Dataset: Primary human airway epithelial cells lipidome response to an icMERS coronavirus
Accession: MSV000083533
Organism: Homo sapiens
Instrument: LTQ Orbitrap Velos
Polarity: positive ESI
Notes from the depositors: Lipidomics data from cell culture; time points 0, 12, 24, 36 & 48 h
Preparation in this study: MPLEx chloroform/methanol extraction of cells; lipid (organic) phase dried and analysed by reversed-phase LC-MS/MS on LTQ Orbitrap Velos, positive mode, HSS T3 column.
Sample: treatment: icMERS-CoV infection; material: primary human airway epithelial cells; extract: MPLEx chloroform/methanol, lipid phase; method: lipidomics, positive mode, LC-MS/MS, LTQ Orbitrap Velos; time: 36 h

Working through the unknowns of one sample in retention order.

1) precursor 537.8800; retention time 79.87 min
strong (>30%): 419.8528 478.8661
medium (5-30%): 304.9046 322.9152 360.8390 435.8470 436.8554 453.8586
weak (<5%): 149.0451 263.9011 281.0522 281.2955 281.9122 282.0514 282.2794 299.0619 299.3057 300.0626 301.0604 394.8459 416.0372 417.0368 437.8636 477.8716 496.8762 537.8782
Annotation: Likely inorganic or metal-containing ion. Confidence 0.80.

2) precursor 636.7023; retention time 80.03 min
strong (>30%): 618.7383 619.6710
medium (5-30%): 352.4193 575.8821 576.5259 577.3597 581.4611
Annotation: Ion formula probably C43H90NO+.

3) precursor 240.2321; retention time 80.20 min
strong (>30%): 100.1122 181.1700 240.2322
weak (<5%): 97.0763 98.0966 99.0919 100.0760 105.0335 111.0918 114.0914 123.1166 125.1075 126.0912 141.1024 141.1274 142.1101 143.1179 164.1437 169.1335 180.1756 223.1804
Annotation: Ion formula probably C15H30NO+.

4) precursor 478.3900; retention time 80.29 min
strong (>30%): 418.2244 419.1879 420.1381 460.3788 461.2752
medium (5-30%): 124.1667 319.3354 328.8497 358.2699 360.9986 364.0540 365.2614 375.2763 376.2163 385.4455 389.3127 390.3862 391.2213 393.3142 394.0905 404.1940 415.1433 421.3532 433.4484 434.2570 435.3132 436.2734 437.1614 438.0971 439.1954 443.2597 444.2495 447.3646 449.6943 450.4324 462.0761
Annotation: Ion formula probably C29H52NO4+. Much of the strong signal is not assigned to this ion.

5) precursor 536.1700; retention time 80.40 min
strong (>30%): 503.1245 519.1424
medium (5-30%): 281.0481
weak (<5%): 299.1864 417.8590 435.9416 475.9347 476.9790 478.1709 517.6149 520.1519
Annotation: Likely siloxane background ion. This scan alone may not settle the call. Confidence 0.93.

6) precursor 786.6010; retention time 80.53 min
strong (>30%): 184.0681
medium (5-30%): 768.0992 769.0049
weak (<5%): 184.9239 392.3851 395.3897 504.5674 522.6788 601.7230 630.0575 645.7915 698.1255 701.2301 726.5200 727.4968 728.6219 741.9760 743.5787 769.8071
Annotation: The ion is C44H85NO8P+. Much of the strong signal is not assigned to this ion.

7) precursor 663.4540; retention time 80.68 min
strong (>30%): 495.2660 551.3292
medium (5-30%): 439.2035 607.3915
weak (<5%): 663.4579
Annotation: [M+H]+ of C42H63O4P, probably Tris(2,4-di-tert-butylphenyl)phosphate, CC(C)(C)c1ccc(OP(=O)(Oc2ccc(C(C)(C)C)cc2C(C)(C)C)Oc2ccc(C(C)(C)C)cc2C(C)(C)C)c(C(C)(C)C)c1. Class: Organic phosphoric acids and derivatives. Confidence 0.80.
Chance of each structure for C42H63O4P [M+H]+: Tris(2,4-di-tert-butylphenyl)phosphate, CC(C)(C)c1ccc(OP(=O)(Oc2ccc(C(C)(C)C)cc2C(C)(C)C)Oc2ccc(C(C)(C)C)cc2C(C)(C)C)c(C(C)(C)C)c1 80%; tris(3,5-ditert-butylphenyl) phosphate, CC(C)(C)c1cc(OP(=O)(Oc2cc(C(C)(C)C)cc(C(C)(C)C)c2)Oc2cc(C(C)(C)C)cc(C(C)(C)C)c2)cc(C(C)(C)C)c1 4%; other 16%
Peak formulas, by exact mass: 439.2035 C26H32O4P+; 495.2660 C30H40O4P+; 551.3292 C34H48O4P+; 607.3915 C38H56O4P+ (C4H8 lost); 663.4579 C42H64O4P+ (precursor)

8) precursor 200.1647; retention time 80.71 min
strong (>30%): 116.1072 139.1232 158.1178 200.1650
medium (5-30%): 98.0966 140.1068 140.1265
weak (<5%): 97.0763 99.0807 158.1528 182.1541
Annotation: Ion C11H22NO2+, likely [M+H]+ of C11H21NO2; structure open. Confidence 0.74.
Peak formulas, by exact mass: 98.0966 C6H12N+; 116.1072 C6H14NO+ (C5H8O lost); 140.1068 C8H14NO+ (C3H8O lost); 158.1178 C8H16NO2+ (C3H6 lost); 200.1650 C11H22NO2+ (precursor)

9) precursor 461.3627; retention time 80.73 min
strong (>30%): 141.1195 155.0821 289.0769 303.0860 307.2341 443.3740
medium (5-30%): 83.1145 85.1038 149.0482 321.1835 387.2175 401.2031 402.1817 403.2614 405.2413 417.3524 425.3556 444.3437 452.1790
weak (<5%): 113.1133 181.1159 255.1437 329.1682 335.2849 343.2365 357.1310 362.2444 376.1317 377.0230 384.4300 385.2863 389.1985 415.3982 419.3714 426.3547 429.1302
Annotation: The ion is C29H49O4+. This scan alone may not settle the call. Much of the strong signal is not assigned to this ion.

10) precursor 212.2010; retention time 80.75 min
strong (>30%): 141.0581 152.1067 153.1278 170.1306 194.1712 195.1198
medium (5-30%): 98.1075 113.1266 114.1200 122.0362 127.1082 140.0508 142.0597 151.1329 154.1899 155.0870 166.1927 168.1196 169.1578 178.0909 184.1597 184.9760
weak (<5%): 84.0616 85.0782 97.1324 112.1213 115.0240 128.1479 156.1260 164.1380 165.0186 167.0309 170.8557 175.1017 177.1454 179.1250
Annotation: Ion formula probably C13H26NO+. Much of the strong signal is not assigned to this ion.

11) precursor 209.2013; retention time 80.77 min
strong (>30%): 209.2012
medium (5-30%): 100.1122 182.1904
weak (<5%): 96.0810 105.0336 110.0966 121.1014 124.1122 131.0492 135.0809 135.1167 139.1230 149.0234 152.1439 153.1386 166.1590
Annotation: Ion C13H25N2+, likely [M+H]+ of C13H24N2; structure open. Confidence 0.80.
Peak formulas, by exact mass: 100.1122 C6H14N+; 110.0966 C7H12N+ (C6H13N lost); 139.1230 C8H15N2+ (C5H10 lost); 152.1439 C10H18N+ (C3H7N lost); 153.1386 C9H17N2+ (C4H8 lost); 166.1590 C11H20N+ (C2H5N lost); 182.1904 C12H24N+ (HCN lost); 209.2012 C13H25N2+ (precursor)

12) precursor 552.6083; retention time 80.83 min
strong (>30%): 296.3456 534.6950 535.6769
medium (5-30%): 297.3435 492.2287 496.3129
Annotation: Likely inorganic or metal-containing ion. This scan alone may not settle the call. Confidence 0.74.

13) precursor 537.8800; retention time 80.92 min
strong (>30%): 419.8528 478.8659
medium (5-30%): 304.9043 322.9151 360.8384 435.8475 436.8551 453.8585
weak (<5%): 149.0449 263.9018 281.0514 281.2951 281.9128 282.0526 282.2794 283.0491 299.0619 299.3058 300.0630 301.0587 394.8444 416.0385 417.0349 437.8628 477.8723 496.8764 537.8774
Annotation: Likely inorganic or metal-containing ion. Confidence 0.80.

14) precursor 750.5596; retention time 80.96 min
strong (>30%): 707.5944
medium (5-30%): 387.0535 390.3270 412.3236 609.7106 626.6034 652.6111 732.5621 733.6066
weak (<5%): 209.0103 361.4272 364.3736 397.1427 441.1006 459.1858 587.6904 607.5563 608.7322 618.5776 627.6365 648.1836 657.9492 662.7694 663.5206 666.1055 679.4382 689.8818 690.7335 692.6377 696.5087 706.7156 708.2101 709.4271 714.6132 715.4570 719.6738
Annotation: Formula candidates: C40H81NO9P+ (44% of fragment height). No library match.

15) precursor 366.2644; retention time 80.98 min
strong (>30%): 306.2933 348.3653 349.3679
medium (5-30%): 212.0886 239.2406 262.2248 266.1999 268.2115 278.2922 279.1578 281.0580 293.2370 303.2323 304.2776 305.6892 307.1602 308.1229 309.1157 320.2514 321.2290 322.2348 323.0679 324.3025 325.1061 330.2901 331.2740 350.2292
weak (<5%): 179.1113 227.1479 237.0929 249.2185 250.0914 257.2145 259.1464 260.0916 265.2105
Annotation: Ion formula probably C21H36NO4+. This scan alone may not settle the call. Much of the strong signal is not assigned to this ion.

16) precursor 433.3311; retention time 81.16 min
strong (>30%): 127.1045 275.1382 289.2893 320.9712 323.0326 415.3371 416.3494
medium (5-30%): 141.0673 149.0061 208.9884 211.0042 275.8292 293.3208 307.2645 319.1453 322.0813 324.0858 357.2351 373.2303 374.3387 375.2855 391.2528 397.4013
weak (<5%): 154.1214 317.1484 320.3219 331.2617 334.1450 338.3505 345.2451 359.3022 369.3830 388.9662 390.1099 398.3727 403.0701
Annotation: Ion formula probably C27H45O4+. Much of the strong signal is not assigned to this ion.
